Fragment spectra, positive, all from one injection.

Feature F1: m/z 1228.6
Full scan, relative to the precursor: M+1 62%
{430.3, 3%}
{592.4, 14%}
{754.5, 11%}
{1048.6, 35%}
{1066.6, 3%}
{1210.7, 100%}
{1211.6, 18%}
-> Ion formula probably C56H94NO28+. This spectrum alone may not be enough to confirm it. RT = 4.8 min CE 35.

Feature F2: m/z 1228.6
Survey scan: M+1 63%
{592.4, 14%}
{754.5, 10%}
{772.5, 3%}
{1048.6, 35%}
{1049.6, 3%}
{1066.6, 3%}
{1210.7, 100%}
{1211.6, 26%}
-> Ion formula probably C56H94NO28+. This spectrum alone may not be enough to confirm it. RT = 4.7 min CE 35.

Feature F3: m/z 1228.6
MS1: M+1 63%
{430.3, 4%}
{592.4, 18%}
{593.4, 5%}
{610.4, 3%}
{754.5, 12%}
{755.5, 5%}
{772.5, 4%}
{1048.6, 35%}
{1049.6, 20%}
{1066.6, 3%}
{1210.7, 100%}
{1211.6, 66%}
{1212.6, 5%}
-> Ion formula probably C56H94NO28+. This spectrum alone may not be enough to confirm it. RT = 4.7 min CE 35.

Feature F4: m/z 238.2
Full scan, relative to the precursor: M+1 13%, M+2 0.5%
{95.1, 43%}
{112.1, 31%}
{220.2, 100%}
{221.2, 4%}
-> Ion formula probably C13H24N3O+. This spectrum alone may not be enough to confirm it. RT = 5.9 min CE 35.

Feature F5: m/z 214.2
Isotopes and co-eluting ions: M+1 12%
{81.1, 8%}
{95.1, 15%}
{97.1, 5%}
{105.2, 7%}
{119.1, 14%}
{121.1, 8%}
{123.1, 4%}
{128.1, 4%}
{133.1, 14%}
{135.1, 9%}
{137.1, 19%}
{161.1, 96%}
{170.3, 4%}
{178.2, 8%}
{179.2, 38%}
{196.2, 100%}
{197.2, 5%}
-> Ion formula probably C12H24NO2+. This spectrum alone may not be enough to confirm it. RT = 5.1 min CE 35.

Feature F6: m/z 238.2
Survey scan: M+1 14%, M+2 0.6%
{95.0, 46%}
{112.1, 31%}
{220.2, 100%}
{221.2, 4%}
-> Ion formula probably C13H24N3O+. This spectrum alone may not be enough to confirm it. RT = 5.9 min CE 35.

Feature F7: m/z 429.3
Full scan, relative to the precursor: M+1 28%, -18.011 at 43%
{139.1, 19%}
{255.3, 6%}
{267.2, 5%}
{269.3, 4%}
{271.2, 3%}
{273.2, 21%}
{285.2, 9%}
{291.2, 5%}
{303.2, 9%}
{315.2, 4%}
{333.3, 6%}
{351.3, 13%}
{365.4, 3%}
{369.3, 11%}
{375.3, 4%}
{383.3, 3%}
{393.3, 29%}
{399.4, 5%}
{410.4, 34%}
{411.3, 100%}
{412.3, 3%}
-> Ion formula probably C27H41O4+. This spectrum alone may not be enough to confirm it. RT = 6.0 min CE 35.

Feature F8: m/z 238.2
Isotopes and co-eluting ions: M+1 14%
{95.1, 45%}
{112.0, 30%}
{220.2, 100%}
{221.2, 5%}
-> Ion formula probably C13H24N3O+. This spectrum alone may not be enough to confirm it. RT = 5.9 min CE 35.

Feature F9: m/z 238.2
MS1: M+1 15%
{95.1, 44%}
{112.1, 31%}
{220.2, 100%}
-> Ion formula probably C13H24N3O+. This spectrum alone may not be enough to confirm it. RT = 6.0 min CE 35.

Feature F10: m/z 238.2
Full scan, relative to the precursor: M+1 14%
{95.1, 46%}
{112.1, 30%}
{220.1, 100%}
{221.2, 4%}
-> Ion formula probably C13H24N3O+. This spectrum alone may not be enough to confirm it. RT = 6.0 min CE 35.

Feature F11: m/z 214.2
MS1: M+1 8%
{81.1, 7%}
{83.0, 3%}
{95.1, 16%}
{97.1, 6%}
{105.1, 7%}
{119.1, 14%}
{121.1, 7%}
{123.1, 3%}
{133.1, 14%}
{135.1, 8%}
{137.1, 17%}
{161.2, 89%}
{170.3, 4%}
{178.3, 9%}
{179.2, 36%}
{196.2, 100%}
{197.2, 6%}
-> Ion formula probably C12H24NO2+. This spectrum alone may not be enough to confirm it. RT = 5.1 min CE 35.

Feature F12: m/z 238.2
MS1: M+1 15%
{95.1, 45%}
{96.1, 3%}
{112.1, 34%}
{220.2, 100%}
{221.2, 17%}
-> Ion formula probably C13H24N3O+. This spectrum alone may not be enough to confirm it. RT = 6.0 min CE 35.

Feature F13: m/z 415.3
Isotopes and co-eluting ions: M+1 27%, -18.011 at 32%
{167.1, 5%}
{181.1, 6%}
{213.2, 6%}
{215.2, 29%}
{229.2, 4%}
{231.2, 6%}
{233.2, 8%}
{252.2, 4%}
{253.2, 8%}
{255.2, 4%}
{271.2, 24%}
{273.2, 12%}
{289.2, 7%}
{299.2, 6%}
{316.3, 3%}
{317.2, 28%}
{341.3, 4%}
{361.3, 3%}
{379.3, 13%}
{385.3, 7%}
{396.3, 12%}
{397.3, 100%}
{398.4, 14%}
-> Ion formula probably C27H43O3+. This spectrum alone may not be enough to confirm it. RT = 6.0 min CE 35.

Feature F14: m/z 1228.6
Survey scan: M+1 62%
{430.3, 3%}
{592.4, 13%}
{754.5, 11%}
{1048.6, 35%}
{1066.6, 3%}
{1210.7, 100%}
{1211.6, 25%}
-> Ion formula probably C56H94NO28+. This spectrum alone may not be enough to confirm it. RT = 4.7 min CE 35.

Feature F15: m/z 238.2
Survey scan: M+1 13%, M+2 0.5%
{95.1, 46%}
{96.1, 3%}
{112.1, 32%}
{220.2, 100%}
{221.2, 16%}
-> Ion formula probably C13H24N3O+. This spectrum alone may not be enough to confirm it. RT = 5.9 min CE 35.

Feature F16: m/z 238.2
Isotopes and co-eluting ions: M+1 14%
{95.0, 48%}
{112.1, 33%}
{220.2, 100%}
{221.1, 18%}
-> Ion formula probably C13H24N3O+. This spectrum alone may not be enough to confirm it. RT = 6.0 min CE 35.
